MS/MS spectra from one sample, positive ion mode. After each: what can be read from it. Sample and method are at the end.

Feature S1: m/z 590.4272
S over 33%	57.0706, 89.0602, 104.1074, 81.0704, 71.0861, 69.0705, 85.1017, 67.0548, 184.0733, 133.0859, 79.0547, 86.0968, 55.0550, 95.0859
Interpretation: Tentative formulas, best first: C31H60NO9+, score 0.73. Under C31H60NO9+: main product ions: 95.0859 C7H11+, 85.1017 C6H13+, 81.0704 C6H9+, 79.0547 C6H7+, 71.0861 C5H11+, 69.0705 C5H9+, 67.0548 C5H7+, 57.0706 C4H9+, 55.0550 C4H7+. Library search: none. Observed at 3.1 min.

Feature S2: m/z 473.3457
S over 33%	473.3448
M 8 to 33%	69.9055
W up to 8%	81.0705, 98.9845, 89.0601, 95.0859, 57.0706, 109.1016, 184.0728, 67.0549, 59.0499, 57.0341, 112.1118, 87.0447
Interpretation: Fragments with one fitting formula: 112.1118 C7H14N+, 109.1016 C8H13+, 95.0859 C7H11+, 89.0601 C4H9O2+, 87.0447 C4H7O2+, 81.0705 C6H9+, 67.0549 C5H7+, 57.0341 C3H5O+. No formula scored well. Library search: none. Observed at 3.1 min.

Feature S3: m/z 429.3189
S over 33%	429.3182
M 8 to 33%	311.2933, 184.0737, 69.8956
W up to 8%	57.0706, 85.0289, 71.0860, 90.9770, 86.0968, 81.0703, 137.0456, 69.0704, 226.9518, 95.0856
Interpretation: Fragments with one fitting formula: 137.0456 C5H5N4O+, 95.0856 C7H11+, 86.0968 C5H12N+, 85.0289 C4H5O2+, 81.0703 C6H9+, 71.0860 C5H11+, 69.0704 C5H9+, 57.0706 C4H9+. No formula scored well. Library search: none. Observed at 3.1 min.

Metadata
Acquired on: Q Exactive Plus
Method: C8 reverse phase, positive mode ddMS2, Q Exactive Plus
Run type: blank
Title: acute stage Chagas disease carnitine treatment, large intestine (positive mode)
